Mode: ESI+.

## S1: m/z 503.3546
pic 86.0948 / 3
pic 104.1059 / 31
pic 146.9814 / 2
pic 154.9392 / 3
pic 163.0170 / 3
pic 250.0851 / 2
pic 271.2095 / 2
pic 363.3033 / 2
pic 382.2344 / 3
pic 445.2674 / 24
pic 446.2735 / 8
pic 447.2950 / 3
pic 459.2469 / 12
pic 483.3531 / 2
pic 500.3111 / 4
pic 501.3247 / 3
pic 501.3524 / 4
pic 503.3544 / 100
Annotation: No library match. Formula: undetermined. Retention 8.0 min.

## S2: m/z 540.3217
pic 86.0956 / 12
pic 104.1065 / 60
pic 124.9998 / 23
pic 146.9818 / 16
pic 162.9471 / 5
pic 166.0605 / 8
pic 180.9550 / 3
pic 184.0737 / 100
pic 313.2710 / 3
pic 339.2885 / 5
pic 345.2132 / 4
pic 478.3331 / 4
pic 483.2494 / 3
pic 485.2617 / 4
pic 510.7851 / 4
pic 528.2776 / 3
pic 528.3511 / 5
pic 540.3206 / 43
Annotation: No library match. Formula: undetermined. Low-mass fragments fit 166.0605 C7H8N3O2+, 104.1065 C5H14NO+. Retention 7.9 min.

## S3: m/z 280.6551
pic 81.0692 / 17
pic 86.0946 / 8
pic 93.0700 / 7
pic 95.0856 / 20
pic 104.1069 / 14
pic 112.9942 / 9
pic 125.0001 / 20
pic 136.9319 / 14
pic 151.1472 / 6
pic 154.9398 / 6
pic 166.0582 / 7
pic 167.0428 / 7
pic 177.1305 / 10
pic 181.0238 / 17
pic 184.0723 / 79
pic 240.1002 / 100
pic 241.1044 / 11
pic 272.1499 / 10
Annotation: Reads as inorganic or metal-containing ion. A better scan would help confirm this. Retention 7.9 min.

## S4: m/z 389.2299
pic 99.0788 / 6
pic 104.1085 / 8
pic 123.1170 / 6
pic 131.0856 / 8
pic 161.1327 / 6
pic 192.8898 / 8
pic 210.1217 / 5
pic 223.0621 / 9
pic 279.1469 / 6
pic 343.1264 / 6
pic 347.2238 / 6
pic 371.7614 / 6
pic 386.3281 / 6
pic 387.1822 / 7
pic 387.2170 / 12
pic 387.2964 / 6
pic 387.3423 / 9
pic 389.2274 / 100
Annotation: Tentative composition C21H34NaO5+. A better scan would help confirm this. Retention 7.8 min.

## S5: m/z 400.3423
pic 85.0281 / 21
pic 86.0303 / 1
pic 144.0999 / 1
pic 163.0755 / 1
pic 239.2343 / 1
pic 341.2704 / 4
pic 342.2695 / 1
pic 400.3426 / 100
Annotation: Ion formula C23H46NO4+; adduct and structure open. Likely class: Fatty Acyls. A better scan would help confirm this. Retention 8.2 min.
Peak formulas, by exact mass: m/z 85.0281 C4H5O2+ | m/z 163.0755 C10H11O2+ | m/z 400.3426 precursor

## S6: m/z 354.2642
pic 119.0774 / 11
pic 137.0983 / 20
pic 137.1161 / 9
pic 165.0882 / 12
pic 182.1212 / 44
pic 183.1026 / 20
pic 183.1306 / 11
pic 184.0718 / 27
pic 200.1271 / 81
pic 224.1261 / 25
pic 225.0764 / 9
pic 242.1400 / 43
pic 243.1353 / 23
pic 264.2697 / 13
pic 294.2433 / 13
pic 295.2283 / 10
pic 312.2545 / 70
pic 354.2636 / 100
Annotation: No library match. Formula: undetermined. Mass differences fit C2H4O2 to 294.2433. Retention 7.9 min.

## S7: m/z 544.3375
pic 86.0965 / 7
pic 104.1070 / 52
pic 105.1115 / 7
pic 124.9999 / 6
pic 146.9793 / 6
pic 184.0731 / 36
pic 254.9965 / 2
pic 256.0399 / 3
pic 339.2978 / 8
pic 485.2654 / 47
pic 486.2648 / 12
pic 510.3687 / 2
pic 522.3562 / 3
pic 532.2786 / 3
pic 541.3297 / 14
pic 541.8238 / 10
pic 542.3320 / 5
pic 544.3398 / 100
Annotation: Ion C26H52NNaO7P+, likely [M+Na]+ of C26H52NO7P; structure open. Retention 8.1 min.

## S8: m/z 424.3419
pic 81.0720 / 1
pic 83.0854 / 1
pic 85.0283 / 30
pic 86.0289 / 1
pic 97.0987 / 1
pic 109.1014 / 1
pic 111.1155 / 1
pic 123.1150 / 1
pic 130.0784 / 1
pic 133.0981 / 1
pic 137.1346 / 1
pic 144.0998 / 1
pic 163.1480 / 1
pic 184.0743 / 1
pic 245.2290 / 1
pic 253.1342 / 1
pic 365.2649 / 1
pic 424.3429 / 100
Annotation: Ion formula C25H46NO4+; adduct and structure open. A better scan would help confirm this. Retention 7.9 min.
Peak formulas, by exact mass: m/z 83.0854 C6H11+ | m/z 85.0283 C4H5O2+ | m/z 424.3429 precursor

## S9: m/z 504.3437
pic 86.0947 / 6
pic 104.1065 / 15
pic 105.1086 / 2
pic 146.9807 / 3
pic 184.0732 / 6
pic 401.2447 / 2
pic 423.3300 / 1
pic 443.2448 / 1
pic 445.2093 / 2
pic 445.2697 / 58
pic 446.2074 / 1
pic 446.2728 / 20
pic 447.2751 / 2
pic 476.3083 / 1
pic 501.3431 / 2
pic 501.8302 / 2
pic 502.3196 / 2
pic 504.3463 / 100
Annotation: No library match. Formula: undetermined. Mass differences fit C3H9N to 445.2697. Low-mass fragments fit 104.1065 C5H14NO+. Retention 8.0 min.

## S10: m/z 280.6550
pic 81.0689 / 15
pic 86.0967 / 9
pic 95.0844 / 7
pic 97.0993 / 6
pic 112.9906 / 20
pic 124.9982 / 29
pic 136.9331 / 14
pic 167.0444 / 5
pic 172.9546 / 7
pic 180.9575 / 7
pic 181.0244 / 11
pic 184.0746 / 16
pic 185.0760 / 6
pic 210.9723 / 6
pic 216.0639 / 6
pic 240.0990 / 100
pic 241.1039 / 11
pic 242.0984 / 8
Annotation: Reads as inorganic or metal-containing ion. A better scan would help confirm this. Retention 7.9 min.

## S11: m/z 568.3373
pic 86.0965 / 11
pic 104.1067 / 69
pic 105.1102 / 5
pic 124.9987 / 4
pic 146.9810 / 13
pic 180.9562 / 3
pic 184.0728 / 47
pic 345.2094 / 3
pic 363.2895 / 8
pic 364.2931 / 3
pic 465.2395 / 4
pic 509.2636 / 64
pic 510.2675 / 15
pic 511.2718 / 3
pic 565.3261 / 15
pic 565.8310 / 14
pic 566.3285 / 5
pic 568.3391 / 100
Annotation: Ion C28H52NNaO7P+, likely [M+Na]+ of C28H52NO7P; structure open. Likely class: Glycerophospholipids. Retention 7.9 min.
Peak formulas, by exact mass: m/z 86.0965 C5H12N+ | m/z 104.1067 C5H14NO+ | m/z 146.9810 C2H5NaO4P+ | m/z 363.2895 C23H39O3+ | m/z 509.2636 C25H43NaO7P+ | m/z 568.3391 precursor

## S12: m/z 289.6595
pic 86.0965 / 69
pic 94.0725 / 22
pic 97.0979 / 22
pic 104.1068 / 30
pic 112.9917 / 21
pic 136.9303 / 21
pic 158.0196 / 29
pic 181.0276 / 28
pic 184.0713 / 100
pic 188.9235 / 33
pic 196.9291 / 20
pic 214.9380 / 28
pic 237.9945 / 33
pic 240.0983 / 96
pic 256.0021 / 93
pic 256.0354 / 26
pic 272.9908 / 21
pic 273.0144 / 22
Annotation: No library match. Formula: undetermined. Low-mass fragments fit 86.0965 C5H12N+. Retention 8.1 min.

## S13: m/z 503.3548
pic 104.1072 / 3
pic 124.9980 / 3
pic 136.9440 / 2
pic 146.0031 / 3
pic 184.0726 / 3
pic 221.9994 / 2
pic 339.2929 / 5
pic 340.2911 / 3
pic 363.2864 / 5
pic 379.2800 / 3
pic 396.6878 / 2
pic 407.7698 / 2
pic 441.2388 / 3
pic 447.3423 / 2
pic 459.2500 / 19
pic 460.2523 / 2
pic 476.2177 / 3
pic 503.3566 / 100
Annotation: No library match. Formula: undetermined. Low-mass fragments fit 104.1072 C5H14NO+. Retention 8.0 min.

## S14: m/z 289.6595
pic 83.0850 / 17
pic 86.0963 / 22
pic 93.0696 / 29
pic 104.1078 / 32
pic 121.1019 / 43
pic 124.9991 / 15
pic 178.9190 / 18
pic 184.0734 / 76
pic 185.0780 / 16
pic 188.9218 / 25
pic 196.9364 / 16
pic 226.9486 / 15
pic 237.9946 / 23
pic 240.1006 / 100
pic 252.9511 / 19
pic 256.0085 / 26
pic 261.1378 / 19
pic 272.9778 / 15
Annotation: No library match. Formula: undetermined. Low-mass fragments fit 86.0963 C5H12N+, 83.0850 C6H11+. Retention 8.0 min.

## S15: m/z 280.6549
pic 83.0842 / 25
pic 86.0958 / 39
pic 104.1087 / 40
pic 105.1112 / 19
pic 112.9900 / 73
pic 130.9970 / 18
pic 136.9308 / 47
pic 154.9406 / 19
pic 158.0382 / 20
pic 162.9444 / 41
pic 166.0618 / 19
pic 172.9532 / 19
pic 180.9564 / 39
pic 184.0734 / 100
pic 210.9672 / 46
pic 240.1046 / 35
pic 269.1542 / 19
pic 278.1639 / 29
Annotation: Reads as inorganic or metal-containing ion. A better scan would help confirm this. Retention 8.1 min.

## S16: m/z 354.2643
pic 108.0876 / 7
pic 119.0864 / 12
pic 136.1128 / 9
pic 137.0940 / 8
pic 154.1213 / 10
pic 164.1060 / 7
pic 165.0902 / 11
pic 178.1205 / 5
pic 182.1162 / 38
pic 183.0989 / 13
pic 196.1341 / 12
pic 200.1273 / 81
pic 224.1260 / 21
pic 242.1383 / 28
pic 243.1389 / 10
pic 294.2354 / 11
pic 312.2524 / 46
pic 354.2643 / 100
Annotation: Tentative composition C20H36NO4+. A better scan would help confirm this. Retention 7.9 min.
Peak formulas, by exact mass: m/z 119.0864 C9H11+ | m/z 136.1128 C9H14N+ | m/z 164.1060 C10H14NO+ | m/z 165.0902 C10H13O2+ | m/z 200.1273 C10H18NO3+ | m/z 242.1383 C12H20NO4+ | m/z 312.2524 C18H34NO3+ | m/z 354.2643 precursor

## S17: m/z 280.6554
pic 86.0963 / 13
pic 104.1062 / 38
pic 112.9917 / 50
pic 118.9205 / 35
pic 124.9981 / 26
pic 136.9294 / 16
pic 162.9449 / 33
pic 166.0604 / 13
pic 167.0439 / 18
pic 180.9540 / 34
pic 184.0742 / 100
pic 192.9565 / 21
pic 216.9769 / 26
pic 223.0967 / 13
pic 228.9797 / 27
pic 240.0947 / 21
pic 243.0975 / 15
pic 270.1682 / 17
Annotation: Reads as inorganic or metal-containing ion. A better scan would help confirm this. Retention 8.2 min.

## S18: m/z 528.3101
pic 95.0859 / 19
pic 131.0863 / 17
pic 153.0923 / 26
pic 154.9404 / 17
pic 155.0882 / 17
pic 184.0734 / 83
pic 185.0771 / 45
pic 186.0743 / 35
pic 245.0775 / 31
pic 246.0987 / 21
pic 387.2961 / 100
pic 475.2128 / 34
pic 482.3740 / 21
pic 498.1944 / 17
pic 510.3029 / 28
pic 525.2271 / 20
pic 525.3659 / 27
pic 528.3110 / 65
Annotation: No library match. Formula: undetermined. Low-mass fragments fit 95.0859 C7H11+. Retention 7.9 min.

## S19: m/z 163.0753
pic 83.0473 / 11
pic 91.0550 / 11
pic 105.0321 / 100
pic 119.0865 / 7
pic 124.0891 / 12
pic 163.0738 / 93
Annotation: Ion C10H11O2+, likely [M+H]+ of C10H10O2; structure open. Retention 8.1 min.

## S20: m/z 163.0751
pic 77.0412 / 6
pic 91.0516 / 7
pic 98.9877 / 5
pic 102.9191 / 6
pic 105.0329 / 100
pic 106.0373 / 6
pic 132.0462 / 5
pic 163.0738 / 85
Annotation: Ion C10H11O2+, likely [M+H]+ of C10H10O2; structure open. A better scan would help confirm this. Retention 8.1 min.
Peak formulas, by exact mass: m/z 105.0329 C7H5O+ | m/z 163.0738 precursor
Structure candidates for C10H10O2 [M+H]+, most likely first: Allyl benzoate, C=CCOC(=O)c1ccccc1 0.26 | Benzoylacetone, CC(=O)CC(=O)c1ccccc1 0.17 | 1-(7-methoxycyclohepta-1,3,4,6-tetraen-1-yl)ethanone, COC1=CC=C=CC=C1C(C)=O 0.09 | other 0.48

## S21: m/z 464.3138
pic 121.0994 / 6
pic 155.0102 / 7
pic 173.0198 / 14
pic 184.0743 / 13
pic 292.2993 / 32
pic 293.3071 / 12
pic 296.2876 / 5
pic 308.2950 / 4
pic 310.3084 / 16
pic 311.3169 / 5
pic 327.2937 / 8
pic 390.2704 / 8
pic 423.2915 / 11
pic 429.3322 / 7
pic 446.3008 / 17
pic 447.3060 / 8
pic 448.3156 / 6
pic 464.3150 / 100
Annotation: Tentatively the lipid LPE O-18:2 (C23H46NO6P, [M+H]+). Retention 8.2 min.

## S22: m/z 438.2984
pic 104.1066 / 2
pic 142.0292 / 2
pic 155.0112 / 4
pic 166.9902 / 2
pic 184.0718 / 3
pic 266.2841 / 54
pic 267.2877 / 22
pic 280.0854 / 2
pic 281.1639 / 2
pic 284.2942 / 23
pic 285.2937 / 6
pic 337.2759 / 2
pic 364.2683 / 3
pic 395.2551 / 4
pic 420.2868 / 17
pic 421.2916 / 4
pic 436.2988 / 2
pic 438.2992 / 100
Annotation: Tentatively the lipid LPE O-16:1 (C21H44NO6P, [M+H]+). A better scan would help confirm this. Retention 8.0 min.
Peak formulas, by exact mass: m/z 266.2841 C18H36N+ | m/z 284.2942 C18H38NO+ | m/z 395.2551 C19H40O6P+ | m/z 420.2868 C21H43NO5P+ | m/z 438.2992 precursor

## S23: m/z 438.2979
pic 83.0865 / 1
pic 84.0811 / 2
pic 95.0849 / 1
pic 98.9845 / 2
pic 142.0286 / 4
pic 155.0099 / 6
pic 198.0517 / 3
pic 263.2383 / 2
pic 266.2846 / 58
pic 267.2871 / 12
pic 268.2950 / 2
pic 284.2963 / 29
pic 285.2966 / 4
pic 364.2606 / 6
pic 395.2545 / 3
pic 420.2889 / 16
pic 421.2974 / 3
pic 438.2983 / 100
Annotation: Tentatively the lipid LPE O-16:1 (C21H44NO6P, [M+H]+). A better scan would help confirm this. Retention 8.0 min.
Peak formulas, by exact mass: m/z 155.0099 C3H8O5P+ | m/z 198.0517 C5H13NO5P+ | m/z 266.2846 C18H36N+ | m/z 364.2606 C18H39NO4P+ | m/z 395.2545 C19H40O6P+ | m/z 438.2983 precursor

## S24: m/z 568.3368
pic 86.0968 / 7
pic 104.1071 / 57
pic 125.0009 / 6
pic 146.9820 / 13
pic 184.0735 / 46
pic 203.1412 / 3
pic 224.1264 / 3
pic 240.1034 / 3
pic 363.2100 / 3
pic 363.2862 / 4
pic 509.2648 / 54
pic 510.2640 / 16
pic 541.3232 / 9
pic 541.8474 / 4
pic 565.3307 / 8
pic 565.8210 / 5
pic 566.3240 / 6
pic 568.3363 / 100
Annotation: Ion C28H52NNaO7P+, likely [M+Na]+ of C28H52NO7P; structure open. Retention 7.9 min.
Peak formulas, by exact mass: m/z 86.0968 C5H12N+ | m/z 104.1071 C5H14NO+ | m/z 146.9820 C2H5NaO4P+ | m/z 203.1412 C12H20NaO+ | m/z 224.1264 C10H19NNaO3+ | m/z 363.2862 C21H40NaO3+ | m/z 568.3363 precursor

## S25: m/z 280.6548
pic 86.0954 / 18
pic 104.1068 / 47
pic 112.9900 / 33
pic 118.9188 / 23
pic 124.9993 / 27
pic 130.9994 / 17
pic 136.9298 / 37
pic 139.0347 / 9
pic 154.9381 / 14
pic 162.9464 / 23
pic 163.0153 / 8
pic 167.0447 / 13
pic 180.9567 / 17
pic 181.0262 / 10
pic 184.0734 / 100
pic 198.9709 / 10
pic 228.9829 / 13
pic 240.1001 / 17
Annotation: Reads as inorganic or metal-containing ion. A better scan would help confirm this. Retention 8.1 min.

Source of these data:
Sample origin: Homo sapiens
Acquired on: maXis 4G
Study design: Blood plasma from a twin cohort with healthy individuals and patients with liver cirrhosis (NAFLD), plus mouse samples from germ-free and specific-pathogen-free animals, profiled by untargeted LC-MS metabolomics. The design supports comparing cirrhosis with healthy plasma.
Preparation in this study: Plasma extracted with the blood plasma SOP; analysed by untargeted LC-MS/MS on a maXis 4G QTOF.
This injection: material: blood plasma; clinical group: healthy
Title: Nobel twin study blood plasma
Repository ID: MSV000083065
